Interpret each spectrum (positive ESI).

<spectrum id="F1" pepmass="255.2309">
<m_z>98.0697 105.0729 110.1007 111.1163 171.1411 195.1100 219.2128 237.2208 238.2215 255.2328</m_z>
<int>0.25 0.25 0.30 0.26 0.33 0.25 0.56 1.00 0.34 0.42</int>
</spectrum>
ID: C16H31O2+; most likely C16H30O2 as [M+H]+. No structure assigned. Some main peaks are unassigned, so the spectrum may be mixed. Retention time: 212 s.

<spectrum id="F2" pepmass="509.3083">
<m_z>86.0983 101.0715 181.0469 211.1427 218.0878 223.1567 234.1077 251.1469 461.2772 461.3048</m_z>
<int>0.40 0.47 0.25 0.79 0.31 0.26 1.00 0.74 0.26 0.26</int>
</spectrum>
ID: Losses from the precursor: CH4S to 461.3048. Low-mass fragments fit 101.0715 C4H9N2O+. No confident formula. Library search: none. Retention time: 213 s.

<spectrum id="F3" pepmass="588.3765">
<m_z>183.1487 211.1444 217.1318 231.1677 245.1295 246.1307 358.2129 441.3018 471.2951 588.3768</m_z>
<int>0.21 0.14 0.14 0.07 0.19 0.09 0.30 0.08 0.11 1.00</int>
<ion>"C10H19N2O+" "C11H19N2O2+" "" "" "C14H17N2O2+" "" "C20H28N3O3+" "" "C26H39N4O4+ (loss of C5H11NO2)" "precursor"</ion>
</spectrum>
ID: Ion formula probably C31H50N5O6+. Retention time: 216 s.
Ranked candidates for C31H49N5O6 [M+H]+: CCC(C)C(NC(=O)C(NC(=O)C1CCCN1C(=O)C(N)Cc1ccccc1)C(C)CC)C(=O)NC(C(=O)O)C(C)C (0.19); CCC(C)C(NC(=O)C1CCCN1C(=O)C(N)Cc1ccccc1)C(=O)NC(CC(C)C)C(=O)NC(C(=O)O)C(C)C (0.13); none of these (0.68)

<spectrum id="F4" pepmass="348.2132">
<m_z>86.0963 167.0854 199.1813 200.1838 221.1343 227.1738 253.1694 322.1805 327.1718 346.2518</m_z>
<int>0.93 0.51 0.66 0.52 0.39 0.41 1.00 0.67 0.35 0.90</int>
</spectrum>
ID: Ion formula probably C18H31NNaO4+. Another ion of the same compound would help confirm this. Retention time: 216 s.

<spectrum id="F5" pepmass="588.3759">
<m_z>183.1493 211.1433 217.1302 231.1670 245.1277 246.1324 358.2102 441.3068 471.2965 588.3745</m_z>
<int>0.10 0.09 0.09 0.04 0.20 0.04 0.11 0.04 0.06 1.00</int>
<ion>"C10H19N2O+" "C11H19N2O2+" "C8H17N4O3+" "" "C14H17N2O2+" "" "" "" "C26H39N4O4+ (loss of C5H11NO2)" "precursor"</ion>
</spectrum>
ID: Tentatively CCC(C)C(NC(=O)C1CCCN1C(=O)C(N)Cc1ccccc1)C(=O)NC(CC(C)C)C(=O)NC(C(=O)O)C(C)C or a related isomer (C31H49N5O6, [M+H]+). Retention time: 217 s.
Ranked candidates for C31H49N5O6 [M+H]+: CCC(C)C(NC(=O)C(NC(=O)C1CCCN1C(=O)C(N)Cc1ccccc1)C(C)CC)C(=O)NC(C(=O)O)C(C)C (0.15); CCC(C)C(NC(=O)C1CCCN1C(=O)C(N)Cc1ccccc1)C(=O)NC(CC(C)C)C(=O)NC(C(=O)O)C(C)C (0.04); none of these (0.81)

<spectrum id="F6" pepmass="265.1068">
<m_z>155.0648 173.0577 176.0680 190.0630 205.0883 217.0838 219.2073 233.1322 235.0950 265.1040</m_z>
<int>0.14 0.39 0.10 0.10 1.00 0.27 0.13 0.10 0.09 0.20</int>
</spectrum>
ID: The ion is C14H17O5+. This scan alone may not settle the call. Some main peaks are unassigned, so the spectrum may be mixed. Retention time: 219 s.

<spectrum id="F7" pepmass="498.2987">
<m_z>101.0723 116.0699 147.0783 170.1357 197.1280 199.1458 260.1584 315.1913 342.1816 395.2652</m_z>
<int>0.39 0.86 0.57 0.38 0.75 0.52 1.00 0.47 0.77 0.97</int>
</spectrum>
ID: Low-mass fragments fit 116.0699 C5H10NO2+. No confident formula. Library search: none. Retention time: 220 s.

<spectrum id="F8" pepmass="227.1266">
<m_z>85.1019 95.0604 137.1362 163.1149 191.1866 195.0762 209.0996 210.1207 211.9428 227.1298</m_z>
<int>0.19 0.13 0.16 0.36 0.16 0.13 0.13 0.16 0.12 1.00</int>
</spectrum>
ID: Low-mass fragments fit 95.0604 C5H7N2+, 85.1019 C6H13+. No confident formula. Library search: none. Retention time: 221 s.

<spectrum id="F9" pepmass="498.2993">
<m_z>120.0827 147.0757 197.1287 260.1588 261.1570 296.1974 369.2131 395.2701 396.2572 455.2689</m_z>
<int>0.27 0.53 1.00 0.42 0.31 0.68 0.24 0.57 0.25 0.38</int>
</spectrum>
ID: Low-mass fragments fit 147.0757 C5H11N2O3+. No confident formula. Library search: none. Retention time: 222 s.

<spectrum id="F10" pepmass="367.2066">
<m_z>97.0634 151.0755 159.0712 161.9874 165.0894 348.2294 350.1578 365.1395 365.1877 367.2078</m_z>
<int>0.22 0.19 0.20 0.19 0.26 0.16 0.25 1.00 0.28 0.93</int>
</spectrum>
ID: Ion formula probably C18H32NaO6+. This scan alone may not settle the call. Some main peaks are unassigned, so the spectrum may be mixed. Retention time: 222 s.

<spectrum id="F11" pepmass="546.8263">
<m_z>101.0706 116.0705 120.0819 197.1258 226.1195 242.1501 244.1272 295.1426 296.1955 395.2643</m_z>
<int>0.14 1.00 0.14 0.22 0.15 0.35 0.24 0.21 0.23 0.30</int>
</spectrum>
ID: Low-mass fragments fit 120.0819 C8H10N+, 116.0705 C5H10NO2+, 101.0706 C4H9N2O+. No confident formula. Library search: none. Retention time: 224 s.

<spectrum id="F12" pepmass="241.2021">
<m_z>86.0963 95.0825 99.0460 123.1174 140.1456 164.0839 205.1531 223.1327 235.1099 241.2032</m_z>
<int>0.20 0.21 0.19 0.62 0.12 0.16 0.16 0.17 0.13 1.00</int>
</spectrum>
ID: Low-mass fragments fit 86.0963 C5H12N+. Often a marker: 86.0963 (leucine or isoleucine immonium); isomers are possible. No confident formula. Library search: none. Retention time: 224 s.

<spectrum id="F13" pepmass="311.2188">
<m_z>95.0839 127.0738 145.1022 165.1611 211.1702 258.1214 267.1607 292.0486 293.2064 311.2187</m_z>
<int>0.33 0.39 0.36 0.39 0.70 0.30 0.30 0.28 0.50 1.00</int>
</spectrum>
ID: The ion is C18H31O4+. This scan alone may not settle the call. Retention time: 225 s.

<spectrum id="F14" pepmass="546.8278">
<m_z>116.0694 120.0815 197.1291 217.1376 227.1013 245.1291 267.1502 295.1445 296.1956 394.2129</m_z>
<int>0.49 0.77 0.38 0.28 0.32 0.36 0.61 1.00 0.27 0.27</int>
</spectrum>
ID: Low-mass fragments fit 120.0815 C8H10N+, 116.0694 C5H10NO2+. Often a marker: 120.0815 (phenylalanine immonium); isomers are possible. No confident formula. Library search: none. Retention time: 227 s.

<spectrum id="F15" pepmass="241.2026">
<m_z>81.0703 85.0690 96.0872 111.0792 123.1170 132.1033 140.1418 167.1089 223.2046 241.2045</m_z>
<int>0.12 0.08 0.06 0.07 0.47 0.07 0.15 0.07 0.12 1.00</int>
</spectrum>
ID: No confident formula. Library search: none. Retention time: 228 s.

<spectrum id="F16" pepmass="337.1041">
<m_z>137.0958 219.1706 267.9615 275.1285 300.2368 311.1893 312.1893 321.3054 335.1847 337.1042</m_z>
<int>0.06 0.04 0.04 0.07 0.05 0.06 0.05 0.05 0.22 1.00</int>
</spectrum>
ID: Ion formula probably C18H18NaO5+. Another ion of the same compound would help confirm this. Retention time: 228 s.

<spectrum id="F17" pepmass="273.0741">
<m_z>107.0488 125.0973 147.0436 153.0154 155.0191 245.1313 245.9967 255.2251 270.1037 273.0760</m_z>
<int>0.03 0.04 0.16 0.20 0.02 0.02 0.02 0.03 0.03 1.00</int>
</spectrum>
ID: The ion is C15H13O5+. Retention time: 230 s.

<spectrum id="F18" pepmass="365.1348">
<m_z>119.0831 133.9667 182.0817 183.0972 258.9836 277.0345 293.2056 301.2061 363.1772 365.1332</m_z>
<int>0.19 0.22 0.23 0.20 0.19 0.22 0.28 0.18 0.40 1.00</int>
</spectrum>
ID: Ion formula probably C20H22NaO5+. Another ion of the same compound would help confirm this. Some main peaks are unassigned, so the spectrum may be mixed. Retention time: 231 s.

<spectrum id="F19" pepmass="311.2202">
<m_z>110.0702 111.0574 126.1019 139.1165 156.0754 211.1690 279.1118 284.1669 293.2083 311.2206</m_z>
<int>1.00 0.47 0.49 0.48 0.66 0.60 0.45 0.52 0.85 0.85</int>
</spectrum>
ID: Ion formula probably C18H31O4+. This scan alone may not settle the call. Some main peaks are unassigned, so the spectrum may be mixed. Retention time: 231 s.

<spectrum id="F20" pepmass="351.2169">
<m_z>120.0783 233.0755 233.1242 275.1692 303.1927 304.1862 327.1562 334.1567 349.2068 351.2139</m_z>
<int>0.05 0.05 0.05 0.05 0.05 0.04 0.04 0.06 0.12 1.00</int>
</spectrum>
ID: Ion formula probably C20H31O5+. This scan alone may not settle the call. Retention time: 233 s.

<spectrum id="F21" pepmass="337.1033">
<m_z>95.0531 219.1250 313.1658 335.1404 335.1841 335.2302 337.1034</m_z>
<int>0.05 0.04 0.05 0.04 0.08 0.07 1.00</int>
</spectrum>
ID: Ion formula probably C18H18NaO5+. Another ion of the same compound would help confirm this. Retention time: 236 s.

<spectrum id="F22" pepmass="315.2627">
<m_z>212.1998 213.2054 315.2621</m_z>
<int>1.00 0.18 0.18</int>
<ion>"C13H26NO+ (loss of C4H9NO2)" "" "precursor"</ion>
</spectrum>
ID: Tentatively 2-[3-(decanoylamino)propyl-dimethylazaniumyl]acetate, CCCCCCCCCC(=O)NCCC[N+](C)(C)CC(=O)[O-] (C17H34N2O3, [M+H]+). Retention time: 238 s.
Ranked candidates for C17H34N2O3 [M+H]+: 2-[3-(decanoylamino)propyl-dimethylazaniumyl]acetate, CCCCCCCCCC(=O)NCCC[N+](C)(C)CC(=O)[O-] (0.53); none of these (0.47)

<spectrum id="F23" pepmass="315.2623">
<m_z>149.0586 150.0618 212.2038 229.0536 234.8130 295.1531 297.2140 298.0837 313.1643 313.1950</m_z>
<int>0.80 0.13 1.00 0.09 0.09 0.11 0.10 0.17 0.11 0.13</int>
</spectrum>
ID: The ion is C17H35N2O3+. This scan alone may not settle the call. Some main peaks are unassigned, so the spectrum may be mixed. Retention time: 243 s.

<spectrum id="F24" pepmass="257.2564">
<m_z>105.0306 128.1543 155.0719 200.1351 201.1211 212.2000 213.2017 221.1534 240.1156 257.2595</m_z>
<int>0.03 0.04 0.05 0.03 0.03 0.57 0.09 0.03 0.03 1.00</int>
<ion>"" "" "" "" "" "C13H26NO+ (loss of C2H7N)" "" "" "" "precursor"</ion>
</spectrum>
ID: Ion formula probably C15H33N2O+. This scan alone may not settle the call. Retention time: 245 s.

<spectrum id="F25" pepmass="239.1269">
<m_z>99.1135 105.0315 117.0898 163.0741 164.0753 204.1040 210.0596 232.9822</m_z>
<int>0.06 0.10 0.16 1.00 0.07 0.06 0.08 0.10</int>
<ion>"" "" "C6H13O2+ (loss of C7H6O2)" "C10H11O2+ (loss of C3H8O2)" "" "" "" ""</ion>
</spectrum>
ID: C13H19O4+; most likely C13H18O4 as [M+H]+. No structure assigned. Class: Benzene and substituted derivatives. This scan alone may not settle the call. Retention time: 246 s.

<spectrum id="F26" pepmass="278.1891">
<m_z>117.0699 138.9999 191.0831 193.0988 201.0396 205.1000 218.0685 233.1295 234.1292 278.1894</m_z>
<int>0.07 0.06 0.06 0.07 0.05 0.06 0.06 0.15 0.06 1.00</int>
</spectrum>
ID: Ion formula probably C20H24N+. Retention time: 247 s.

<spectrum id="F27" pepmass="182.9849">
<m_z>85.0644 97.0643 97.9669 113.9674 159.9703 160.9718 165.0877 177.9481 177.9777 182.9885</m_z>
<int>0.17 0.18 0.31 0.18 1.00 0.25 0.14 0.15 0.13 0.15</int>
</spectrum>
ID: Likely inorganic or metal-containing ion. Retention time: 249 s.

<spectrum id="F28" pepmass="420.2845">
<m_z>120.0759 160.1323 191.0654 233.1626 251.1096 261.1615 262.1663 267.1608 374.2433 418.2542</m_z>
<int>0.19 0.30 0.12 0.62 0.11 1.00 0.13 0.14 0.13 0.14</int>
<ion>"C3H10N3O2+" "C8H18NO2+" "" "" "" "" "" "C15H23O4+ (loss of C8H15N3)" "C21H32N3O3+ (loss of C2H6O)" ""</ion>
</spectrum>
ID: C23H38N3O4+; most likely C23H37N3O4 as [M+H]+. No structure assigned. Retention time: 252 s.
Ranked candidates for C23H37N3O4 [M+H]+: CCOC(=O)C(NC(=O)C(CC(C)C)NC(=O)C(N)Cc1ccccc1)C(C)CC (in silico) (0.08); CCOC(=O)C(CC(C)C)NC(=O)C(Cc1ccccc1)NC(=O)C(N)CC(C)C (in silico) (0.05); CCOC(=O)C(NC(=O)C(Cc1ccccc1)NC(=O)C(N)CC(C)C)C(C)CC (in silico) (0.04); none of these (0.83)

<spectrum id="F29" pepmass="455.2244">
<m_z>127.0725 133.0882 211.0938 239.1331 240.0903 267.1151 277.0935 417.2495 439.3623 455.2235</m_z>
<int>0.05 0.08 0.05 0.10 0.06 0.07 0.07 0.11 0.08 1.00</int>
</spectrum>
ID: Ion formula probably C21H36NaO9+. Another ion of the same compound would help confirm this. Retention time: 257 s.

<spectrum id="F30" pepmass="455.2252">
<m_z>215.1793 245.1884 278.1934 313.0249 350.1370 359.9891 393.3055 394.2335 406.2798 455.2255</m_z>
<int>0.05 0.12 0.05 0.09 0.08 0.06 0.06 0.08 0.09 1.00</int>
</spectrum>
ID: Ion formula probably C21H36NaO9+. Another ion of the same compound would help confirm this. Retention time: 261 s.

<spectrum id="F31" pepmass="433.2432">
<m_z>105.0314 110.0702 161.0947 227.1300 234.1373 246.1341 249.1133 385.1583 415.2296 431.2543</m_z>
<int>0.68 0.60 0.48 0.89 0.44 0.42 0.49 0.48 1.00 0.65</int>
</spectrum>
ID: Ion formula probably C21H37O9+. This scan alone may not settle the call. Some main peaks are unassigned, so the spectrum may be mixed. Retention time: 261 s.

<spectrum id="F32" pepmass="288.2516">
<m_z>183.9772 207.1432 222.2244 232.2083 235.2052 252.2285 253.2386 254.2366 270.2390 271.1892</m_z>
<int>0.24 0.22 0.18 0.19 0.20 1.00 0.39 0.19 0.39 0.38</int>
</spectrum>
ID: The ion is C16H34NO3+. This scan alone may not settle the call. Retention time: 262 s.

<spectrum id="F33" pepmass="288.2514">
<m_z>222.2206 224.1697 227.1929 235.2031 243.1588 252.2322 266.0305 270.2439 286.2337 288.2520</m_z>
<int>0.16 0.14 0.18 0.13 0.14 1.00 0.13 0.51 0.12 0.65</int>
<ion>"C15H28N+ (loss of CH6O3)" "" "" "" "" "C16H30NO+ (loss of 2 H2O)" "" "C16H32NO2+ (loss of H2O)" "" "precursor"</ion>
</spectrum>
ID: Ion formula probably C16H34NO3+. Retention time: 263 s.
Ranked candidates for C16H33NO3 [M+H]+: 2-(hydroxymethyl)-5-undecylpyrrolidine-3,4-diol, CCCCCCCCCCCC1NC(CO)C(O)C1O (0.12); none of these (0.88)

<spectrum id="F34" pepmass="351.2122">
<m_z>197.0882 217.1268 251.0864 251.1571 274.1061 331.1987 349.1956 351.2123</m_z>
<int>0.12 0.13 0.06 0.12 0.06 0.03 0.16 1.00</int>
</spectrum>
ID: Ion formula probably C18H32NaO5+. Another ion of the same compound would help confirm this. Retention time: 264 s.

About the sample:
Species: Homo sapiens
Acquired on: maXis
Preparation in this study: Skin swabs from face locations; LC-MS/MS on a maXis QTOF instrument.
Sample: material: facial skin swab; time: day 14, 88 hours after use; treatment: Colgate facial cleanser
Study: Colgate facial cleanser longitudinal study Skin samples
Keywords: Facial cleanser, skin, temporal
MassIVE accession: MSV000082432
